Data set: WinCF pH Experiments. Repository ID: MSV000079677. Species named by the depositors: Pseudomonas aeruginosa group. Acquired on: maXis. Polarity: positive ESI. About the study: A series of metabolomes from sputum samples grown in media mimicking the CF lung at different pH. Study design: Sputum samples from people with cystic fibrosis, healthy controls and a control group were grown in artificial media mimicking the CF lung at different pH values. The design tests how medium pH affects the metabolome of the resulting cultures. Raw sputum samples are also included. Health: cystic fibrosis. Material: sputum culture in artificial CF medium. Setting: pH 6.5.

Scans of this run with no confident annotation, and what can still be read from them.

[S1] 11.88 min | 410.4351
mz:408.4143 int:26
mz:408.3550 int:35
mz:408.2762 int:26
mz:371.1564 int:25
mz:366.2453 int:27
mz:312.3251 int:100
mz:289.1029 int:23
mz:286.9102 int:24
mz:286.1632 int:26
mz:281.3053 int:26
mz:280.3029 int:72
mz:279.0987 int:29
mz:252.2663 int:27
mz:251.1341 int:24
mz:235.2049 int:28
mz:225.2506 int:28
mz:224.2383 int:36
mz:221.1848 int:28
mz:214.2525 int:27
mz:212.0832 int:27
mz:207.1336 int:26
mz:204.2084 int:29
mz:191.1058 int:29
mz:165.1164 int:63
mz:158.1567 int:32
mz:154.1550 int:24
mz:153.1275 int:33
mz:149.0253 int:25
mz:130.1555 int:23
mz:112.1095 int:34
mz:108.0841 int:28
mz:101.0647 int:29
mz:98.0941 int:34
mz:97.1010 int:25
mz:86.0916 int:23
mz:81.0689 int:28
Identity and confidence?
Peaks explained: 312.3251 C20H42NO+, 224.2383 C15H30N+, 153.1275 C10H17O+. Ion formula probably C27H56NO+. Much of the strong signal is not assigned to this ion.

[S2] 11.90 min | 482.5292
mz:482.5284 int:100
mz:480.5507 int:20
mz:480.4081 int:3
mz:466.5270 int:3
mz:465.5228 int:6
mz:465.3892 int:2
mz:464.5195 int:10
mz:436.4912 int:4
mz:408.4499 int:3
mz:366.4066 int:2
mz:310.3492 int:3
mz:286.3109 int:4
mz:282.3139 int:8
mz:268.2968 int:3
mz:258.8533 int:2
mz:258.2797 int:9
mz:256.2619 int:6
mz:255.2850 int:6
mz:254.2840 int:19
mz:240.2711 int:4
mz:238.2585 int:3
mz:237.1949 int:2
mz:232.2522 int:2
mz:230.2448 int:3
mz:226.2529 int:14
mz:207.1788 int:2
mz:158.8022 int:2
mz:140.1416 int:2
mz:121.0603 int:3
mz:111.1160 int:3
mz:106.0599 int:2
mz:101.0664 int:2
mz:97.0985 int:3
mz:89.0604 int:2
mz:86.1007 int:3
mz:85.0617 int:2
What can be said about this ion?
Neutral losses: H2O to 464.5195. Main product ions: 254.2840 C17H36N+, 226.2529 C15H32N+. C32H68NO+; most likely C32H67NO as [M+H]+. No structure assigned.

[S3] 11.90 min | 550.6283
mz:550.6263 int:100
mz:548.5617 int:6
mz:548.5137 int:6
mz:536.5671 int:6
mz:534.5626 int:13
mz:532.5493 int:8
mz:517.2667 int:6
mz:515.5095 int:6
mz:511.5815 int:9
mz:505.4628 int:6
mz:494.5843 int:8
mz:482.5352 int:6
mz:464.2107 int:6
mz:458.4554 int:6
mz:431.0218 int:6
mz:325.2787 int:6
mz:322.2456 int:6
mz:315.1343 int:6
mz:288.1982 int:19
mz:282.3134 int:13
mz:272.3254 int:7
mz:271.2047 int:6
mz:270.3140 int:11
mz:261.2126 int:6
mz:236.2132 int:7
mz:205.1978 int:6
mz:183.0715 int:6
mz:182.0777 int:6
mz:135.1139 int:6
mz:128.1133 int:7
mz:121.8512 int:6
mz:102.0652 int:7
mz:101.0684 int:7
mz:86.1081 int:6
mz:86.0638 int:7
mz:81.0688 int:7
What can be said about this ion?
Ion formula probably C38H80N+.

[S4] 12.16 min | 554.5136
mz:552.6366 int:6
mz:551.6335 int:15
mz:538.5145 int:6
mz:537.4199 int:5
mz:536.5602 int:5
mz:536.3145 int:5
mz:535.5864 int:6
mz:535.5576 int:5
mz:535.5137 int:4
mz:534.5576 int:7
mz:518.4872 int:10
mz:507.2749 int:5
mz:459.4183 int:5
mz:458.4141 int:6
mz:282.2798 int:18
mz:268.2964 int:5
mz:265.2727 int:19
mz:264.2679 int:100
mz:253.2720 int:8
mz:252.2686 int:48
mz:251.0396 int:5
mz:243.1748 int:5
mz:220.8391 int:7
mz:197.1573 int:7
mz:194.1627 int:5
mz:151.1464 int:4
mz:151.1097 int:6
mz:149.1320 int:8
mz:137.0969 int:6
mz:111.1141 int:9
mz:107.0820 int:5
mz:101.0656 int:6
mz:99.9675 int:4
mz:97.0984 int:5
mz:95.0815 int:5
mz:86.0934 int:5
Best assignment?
Likely the lipid Cer 34:1;O3 (C34H67NO4, [M+H]+).

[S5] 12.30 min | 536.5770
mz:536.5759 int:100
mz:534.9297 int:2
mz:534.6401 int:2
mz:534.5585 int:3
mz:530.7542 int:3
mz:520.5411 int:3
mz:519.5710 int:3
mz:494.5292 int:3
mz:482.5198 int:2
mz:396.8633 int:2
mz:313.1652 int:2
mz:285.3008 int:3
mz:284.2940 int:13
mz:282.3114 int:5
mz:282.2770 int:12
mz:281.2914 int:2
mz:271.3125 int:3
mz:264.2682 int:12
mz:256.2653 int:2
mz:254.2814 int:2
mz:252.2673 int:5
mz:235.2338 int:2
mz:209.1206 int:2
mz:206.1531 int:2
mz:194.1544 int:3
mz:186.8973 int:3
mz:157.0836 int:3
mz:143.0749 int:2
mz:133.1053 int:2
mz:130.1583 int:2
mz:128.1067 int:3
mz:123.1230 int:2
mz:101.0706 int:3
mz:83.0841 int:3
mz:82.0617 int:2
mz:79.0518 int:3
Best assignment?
Neutral losses: C3H6 to 494.5292. Ion formula probably C36H74NO+.

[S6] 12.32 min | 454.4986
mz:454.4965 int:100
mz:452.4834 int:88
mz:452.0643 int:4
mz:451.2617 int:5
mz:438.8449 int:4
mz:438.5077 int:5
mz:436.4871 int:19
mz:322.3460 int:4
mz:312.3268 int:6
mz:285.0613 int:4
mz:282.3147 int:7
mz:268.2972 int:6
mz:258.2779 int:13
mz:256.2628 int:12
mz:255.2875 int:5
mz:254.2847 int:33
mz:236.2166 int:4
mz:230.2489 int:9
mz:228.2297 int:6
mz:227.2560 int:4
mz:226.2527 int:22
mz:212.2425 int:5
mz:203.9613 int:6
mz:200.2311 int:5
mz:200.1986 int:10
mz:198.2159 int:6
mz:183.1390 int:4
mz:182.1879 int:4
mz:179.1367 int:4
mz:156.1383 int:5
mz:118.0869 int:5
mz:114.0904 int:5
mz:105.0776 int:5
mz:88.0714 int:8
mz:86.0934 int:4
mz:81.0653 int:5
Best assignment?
Neutral losses: H2O to 436.4871. Peaks explained: 436.4871 C30H62N+, 258.2779 C16H36NO+, 254.2847 C17H36N+, 226.2527 C15H32N+. C30H64NO+; most likely C30H63NO as [M+H]+. No structure assigned.
Structure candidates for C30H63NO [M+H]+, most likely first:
  N-tetradecylhexadecan-1-amine oxide, CCCCCCCCCCCCCCCC[NH+]([O-])CCCCCCCCCCCCCC 0.15
  CCCCCCCCCCCCCCCCCCCCCCCCCCCCCC[NH2+][O-] (in silico) 0.10
  not listed 0.75

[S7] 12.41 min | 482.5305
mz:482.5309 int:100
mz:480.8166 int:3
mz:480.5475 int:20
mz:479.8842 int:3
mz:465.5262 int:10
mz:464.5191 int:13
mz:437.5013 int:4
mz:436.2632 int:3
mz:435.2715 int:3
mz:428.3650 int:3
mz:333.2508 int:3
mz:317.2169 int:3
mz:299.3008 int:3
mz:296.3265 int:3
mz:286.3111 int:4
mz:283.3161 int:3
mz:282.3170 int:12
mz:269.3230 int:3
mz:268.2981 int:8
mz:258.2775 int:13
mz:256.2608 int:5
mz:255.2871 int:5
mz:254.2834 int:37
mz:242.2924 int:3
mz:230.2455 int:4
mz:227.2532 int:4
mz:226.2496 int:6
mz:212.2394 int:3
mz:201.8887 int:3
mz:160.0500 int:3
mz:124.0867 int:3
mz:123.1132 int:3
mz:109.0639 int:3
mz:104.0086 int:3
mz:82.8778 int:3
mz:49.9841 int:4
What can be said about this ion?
Neutral losses: H2O to 464.5191. Main product ions: 464.5191 C32H66N+, 258.2775 C16H36NO+, 254.2834 C17H36N+. C32H68NO+; most likely C32H67NO as [M+H]+. No structure assigned.
Structure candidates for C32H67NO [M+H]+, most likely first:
  N-hexadecylhexadecan-1-amine oxide, CCCCCCCCCCCCCCCC[NH+]([O-])CCCCCCCCCCCCCCCC 0.26
  CCCCCCCCCCCCCCCCCC[NH+]([O-])CCCCCCCCCCCCCC (in silico) 0.05
  not listed 0.69

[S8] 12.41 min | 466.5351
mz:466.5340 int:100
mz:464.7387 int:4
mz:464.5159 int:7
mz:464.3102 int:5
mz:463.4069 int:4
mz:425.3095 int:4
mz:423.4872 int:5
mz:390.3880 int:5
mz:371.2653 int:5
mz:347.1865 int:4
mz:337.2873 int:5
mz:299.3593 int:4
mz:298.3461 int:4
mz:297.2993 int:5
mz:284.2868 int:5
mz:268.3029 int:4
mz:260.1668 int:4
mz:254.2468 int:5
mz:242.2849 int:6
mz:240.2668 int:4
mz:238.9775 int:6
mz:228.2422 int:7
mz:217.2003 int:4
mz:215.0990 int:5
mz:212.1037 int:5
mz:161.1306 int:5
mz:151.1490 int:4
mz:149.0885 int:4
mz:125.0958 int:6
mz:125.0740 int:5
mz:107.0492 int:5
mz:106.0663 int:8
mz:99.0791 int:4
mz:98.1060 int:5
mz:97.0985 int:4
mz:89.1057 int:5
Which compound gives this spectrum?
Ion formula probably C32H68N+.

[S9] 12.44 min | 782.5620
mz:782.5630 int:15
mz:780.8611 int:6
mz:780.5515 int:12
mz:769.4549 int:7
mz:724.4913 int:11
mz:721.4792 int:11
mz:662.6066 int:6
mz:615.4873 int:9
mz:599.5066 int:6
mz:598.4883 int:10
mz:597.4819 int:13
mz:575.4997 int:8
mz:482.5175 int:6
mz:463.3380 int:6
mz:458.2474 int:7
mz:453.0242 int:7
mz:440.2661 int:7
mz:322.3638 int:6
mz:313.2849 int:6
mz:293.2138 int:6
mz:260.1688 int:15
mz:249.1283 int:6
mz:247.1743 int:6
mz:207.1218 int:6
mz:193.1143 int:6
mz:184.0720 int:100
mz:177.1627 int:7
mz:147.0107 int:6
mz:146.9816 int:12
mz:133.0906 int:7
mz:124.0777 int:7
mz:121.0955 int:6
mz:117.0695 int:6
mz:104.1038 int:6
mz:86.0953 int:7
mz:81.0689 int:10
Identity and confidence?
Ion formula probably C42H82NNaO8P+. A better scan would help confirm this.

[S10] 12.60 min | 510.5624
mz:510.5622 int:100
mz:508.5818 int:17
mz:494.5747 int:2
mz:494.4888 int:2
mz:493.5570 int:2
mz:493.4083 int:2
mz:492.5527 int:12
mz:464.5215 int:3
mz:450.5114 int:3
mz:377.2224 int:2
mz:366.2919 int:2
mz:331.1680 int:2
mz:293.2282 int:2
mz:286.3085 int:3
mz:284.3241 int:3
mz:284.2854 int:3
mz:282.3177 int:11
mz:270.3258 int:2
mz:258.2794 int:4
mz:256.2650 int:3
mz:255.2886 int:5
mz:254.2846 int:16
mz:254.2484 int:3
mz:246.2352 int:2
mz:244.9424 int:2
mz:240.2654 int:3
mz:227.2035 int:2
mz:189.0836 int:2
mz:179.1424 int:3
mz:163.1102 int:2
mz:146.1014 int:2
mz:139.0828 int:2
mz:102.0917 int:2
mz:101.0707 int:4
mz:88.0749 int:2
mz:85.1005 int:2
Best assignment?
Neutral losses: H2O to 492.5527, C2H6O to 464.5215. Ion formula probably C34H72NO+. A better scan would help confirm this.

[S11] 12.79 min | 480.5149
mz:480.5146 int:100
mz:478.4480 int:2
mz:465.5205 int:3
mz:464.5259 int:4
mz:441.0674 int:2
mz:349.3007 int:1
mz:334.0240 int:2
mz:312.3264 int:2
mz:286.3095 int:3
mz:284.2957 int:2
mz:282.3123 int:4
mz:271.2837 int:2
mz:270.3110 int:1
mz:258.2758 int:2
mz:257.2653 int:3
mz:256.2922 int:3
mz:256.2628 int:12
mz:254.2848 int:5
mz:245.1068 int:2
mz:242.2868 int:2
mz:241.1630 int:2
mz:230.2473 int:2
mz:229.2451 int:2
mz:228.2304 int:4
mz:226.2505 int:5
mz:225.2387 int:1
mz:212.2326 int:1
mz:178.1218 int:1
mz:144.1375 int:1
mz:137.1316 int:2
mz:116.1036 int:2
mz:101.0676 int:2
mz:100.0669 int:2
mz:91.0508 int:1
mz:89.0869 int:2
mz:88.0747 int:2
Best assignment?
Ion formula probably C32H66NO+.

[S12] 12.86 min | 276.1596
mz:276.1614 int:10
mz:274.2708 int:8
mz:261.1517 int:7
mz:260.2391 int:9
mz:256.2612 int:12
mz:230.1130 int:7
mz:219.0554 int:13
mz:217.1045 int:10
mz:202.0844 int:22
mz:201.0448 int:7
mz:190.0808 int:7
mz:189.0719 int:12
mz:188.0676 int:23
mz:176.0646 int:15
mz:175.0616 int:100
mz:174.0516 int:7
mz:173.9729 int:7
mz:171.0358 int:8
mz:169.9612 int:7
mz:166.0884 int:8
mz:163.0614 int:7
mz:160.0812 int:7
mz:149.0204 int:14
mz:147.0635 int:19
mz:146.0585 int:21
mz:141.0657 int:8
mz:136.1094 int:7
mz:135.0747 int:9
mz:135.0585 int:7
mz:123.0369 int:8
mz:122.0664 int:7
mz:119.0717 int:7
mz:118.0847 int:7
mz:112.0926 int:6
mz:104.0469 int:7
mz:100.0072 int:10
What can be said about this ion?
C16H22NO3+; most likely C16H21NO3 as [M+H]+. No structure assigned. Much of the strong signal is not assigned to this ion.

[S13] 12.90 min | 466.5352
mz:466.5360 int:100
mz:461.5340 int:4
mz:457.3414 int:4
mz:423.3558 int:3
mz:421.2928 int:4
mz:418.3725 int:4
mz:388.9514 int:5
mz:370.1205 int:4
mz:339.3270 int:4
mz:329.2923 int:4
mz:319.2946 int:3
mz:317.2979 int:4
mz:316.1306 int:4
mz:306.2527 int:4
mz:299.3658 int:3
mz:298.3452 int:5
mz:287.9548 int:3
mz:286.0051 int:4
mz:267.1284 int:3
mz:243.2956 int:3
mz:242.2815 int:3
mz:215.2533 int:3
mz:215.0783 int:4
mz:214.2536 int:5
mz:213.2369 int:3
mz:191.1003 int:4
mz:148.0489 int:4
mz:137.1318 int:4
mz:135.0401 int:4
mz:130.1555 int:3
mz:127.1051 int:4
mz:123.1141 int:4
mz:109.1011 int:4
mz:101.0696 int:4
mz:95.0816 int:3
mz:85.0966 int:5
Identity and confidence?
Peaks explained: 298.3452 C20H44N+, 214.2536 C14H32N+. Ion formula probably C32H68N+.

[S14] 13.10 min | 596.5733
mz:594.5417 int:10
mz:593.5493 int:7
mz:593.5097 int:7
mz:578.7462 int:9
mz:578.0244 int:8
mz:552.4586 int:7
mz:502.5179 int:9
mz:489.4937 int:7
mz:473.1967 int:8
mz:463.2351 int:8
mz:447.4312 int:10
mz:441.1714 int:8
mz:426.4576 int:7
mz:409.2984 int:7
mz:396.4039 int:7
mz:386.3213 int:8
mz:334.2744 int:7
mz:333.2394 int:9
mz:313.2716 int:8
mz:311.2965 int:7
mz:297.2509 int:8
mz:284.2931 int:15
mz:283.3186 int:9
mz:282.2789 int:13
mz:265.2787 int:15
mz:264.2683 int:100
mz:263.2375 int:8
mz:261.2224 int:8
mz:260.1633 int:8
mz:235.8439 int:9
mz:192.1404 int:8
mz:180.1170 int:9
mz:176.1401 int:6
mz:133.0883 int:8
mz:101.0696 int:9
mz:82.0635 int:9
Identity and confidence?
Formula candidates: C41H74NO+ (30% of fragment height). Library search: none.

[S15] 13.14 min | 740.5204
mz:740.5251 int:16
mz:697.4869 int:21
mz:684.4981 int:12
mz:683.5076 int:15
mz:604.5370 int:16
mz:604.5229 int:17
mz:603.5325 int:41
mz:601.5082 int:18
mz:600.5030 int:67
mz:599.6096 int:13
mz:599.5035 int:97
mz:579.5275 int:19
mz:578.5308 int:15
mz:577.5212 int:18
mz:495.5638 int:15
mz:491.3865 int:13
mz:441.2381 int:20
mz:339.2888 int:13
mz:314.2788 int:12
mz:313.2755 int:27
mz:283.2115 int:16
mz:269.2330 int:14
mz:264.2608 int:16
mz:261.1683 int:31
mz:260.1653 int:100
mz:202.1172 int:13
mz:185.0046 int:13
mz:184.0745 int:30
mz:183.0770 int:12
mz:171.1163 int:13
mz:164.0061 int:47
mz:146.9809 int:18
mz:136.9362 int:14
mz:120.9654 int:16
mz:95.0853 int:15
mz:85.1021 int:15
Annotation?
Neutral losses: C2H8NO4P to 599.5035. Ion formula probably C41H75NO8P+. Class: Glycerophospholipids.

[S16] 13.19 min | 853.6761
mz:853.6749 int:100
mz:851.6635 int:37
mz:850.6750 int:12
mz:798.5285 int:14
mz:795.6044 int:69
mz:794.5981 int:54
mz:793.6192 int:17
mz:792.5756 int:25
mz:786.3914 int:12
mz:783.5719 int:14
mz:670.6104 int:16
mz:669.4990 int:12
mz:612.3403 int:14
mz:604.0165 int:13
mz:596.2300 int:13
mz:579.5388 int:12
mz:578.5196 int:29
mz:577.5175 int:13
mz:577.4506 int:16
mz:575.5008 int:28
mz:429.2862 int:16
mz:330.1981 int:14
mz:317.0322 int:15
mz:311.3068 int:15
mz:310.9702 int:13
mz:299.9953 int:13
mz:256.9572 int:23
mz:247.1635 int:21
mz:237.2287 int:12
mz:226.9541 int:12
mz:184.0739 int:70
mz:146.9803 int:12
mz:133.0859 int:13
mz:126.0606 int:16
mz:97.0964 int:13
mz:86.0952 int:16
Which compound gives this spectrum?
Neutral losses: C3H9N to 794.5981. Ion formula probably C49H94N2O7P+. A better scan would help confirm this.
